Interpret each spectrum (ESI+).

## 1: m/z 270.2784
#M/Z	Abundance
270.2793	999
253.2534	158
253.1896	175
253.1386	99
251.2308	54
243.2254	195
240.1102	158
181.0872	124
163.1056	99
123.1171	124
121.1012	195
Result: Ion formula probably C17H36NO+. tR 9.1 min.

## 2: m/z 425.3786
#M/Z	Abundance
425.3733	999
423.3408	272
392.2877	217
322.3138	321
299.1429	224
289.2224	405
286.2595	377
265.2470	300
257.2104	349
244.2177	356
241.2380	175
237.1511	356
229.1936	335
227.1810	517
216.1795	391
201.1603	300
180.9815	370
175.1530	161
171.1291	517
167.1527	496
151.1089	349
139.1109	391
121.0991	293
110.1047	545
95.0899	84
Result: Ion formula C30H49O+; adduct and structure open. A better scan would help confirm this. Some main peaks are unassigned, so the spectrum may be mixed. tR 9.1 min.

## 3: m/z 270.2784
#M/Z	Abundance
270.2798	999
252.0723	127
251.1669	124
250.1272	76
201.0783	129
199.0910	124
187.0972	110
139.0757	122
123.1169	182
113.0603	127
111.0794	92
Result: Ion formula probably C17H36NO+. tR 9.3 min.

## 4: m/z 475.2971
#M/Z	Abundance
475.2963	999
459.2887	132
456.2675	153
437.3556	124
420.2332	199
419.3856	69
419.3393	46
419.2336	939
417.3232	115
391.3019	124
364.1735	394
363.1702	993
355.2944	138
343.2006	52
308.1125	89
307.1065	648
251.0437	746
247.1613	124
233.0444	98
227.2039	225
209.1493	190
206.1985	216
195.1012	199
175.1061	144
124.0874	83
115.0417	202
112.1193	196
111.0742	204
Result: Likely formula C28H43O4P ([M+H]+, ion C28H44O4P+). tR 9.1 min.

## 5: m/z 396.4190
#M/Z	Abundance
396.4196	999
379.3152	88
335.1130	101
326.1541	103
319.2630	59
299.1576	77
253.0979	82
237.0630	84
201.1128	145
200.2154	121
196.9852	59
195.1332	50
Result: Ion formula probably C26H54NO+. A better scan would help confirm this. tR 9.4 min.

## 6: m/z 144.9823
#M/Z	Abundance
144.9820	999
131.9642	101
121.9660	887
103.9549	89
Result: Ion formula probably C5H2N2NaS+. A better scan would help confirm this. tR 9.1 min.

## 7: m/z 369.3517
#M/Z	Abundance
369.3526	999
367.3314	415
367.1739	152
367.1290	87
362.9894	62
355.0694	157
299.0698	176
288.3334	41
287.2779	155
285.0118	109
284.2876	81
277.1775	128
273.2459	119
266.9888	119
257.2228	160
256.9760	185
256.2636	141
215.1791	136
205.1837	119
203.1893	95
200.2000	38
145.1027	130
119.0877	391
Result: Ion formula probably C27H45+. A better scan would help confirm this. Some main peaks are unassigned, so the spectrum may be mixed. tR 8.9 min.

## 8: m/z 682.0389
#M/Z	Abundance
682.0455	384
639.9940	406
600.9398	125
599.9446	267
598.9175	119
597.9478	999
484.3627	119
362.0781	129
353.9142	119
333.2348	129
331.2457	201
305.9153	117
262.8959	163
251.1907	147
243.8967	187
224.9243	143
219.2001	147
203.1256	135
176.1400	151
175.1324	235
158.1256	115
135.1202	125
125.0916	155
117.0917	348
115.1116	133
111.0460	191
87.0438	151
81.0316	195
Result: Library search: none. No formula scored well. Mass differences fit C3H6 to 639.9940. Small ions: 117.0917 C6H13O2+, 87.0438 C4H7O2+. tR 8.9 min.

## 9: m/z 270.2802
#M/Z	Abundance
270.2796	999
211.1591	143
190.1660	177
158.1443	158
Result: Ion formula probably C17H36NO+. A better scan would help confirm this. tR 9.6 min.

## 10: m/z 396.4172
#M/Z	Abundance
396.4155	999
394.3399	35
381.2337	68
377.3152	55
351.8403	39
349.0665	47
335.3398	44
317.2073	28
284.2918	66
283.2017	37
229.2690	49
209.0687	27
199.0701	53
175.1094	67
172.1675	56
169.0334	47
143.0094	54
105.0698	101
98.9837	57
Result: Ion formula probably C26H54NO+. A better scan would help confirm this. tR 9.5 min.

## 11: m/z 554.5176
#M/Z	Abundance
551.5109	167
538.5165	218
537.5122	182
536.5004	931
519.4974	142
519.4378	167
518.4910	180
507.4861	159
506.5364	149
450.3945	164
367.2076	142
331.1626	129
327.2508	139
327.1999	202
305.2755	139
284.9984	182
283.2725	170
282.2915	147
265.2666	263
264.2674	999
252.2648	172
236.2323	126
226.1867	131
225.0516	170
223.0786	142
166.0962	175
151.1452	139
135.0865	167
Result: Ion formula probably C34H68NO4+. Some main peaks are unassigned, so the spectrum may be mixed. tR 9.6 min.

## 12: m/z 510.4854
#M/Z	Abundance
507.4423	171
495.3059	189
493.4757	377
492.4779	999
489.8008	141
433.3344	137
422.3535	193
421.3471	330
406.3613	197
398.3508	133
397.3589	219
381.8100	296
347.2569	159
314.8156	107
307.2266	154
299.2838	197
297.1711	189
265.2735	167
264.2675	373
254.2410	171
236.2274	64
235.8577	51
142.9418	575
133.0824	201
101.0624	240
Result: Likely the lipid Cer 32:1;O2 (C32H63NO3, [M+H]+). Some main peaks are unassigned, so the spectrum may be mixed. tR 9.4 min.

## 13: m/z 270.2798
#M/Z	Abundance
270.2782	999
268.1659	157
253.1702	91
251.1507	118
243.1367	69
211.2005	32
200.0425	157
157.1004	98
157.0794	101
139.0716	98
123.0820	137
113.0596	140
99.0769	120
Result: Ion formula probably C17H36NO+. A better scan would help confirm this. tR 9.2 min.

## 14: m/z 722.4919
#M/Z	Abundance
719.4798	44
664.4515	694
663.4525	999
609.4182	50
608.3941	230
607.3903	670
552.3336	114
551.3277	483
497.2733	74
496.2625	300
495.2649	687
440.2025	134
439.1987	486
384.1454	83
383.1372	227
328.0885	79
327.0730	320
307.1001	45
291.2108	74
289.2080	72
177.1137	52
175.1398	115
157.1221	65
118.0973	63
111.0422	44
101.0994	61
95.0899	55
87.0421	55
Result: Ion formula probably C44H69NO5P+. Confidence 0.58. tR 9.2 min.
Fragment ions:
  m/z 664.4515 C41H63NO4P+ loss of C3H6O
  m/z 663.4525 C42H64O4P+ loss of C2H5NO
  m/z 607.3903 C38H56O4P+
  m/z 551.3277 C34H48O4P+
  m/z 496.2625 C29H39NO4P+
  m/z 495.2649 C30H40O4P+
  m/z 439.1987 C26H32O4P+
  m/z 383.1372 C22H24O4P+
  m/z 291.2108 C22H27+
  m/z 157.1221 C9H17O2+

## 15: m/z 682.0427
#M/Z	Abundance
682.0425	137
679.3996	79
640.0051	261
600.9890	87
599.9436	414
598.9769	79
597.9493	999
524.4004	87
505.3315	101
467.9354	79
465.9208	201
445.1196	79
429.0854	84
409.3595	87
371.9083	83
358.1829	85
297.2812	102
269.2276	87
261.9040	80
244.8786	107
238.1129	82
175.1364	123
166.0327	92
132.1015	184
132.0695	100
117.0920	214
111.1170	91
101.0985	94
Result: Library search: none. No formula scored well. Small ions: 117.0920 C6H13O2+, 111.1170 C8H15+. tR 9.0 min.

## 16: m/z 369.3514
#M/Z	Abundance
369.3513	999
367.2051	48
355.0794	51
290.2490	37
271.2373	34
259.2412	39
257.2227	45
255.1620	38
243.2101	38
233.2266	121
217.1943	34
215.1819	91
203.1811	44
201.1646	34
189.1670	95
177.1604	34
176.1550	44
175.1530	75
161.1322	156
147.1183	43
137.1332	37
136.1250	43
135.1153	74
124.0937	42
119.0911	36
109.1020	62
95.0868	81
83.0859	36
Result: Ion formula C27H45+; adduct and structure open. tR 9.6 min.

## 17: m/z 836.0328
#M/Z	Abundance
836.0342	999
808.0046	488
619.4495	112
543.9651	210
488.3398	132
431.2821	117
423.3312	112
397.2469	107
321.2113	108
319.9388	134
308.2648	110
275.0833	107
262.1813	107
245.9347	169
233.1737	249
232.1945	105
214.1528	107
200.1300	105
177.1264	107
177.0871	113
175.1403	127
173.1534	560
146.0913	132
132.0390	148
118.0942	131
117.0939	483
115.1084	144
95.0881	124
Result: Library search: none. No formula scored well. Mass differences fit C2H4 to 808.0046. Small ions: 146.0913 C5H12N3O2+. tR 8.9 min.

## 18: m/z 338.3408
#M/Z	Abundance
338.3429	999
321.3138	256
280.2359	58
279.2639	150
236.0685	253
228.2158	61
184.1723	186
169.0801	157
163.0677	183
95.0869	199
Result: Ion formula C22H44NO+; adduct and structure open. tR 9.4 min.

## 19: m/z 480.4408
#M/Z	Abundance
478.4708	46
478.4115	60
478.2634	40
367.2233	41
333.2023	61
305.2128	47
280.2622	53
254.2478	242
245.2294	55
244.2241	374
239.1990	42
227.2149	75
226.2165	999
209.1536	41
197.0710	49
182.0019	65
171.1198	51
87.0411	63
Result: Ion formula probably C30H58NO3+. A better scan would help confirm this. Confidence 0.82. tR 9.3 min.
Fragment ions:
  m/z 280.2622 C18H34NO+
  m/z 254.2478 C16H32NO+
  m/z 239.1990 C15H27O2+
  m/z 226.2165 C14H28NO+
  m/z 209.1536 C13H21O2+

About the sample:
Species: Homo sapiens
Acquired on: maXis
Study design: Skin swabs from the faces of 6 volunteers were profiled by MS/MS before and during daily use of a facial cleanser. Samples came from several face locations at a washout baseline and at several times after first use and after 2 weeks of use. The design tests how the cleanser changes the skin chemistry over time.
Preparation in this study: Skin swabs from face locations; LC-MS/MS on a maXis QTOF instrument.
Time: day 14, 88 hours after use
Treatment: Colgate facial cleanser
Material: facial skin swab
Data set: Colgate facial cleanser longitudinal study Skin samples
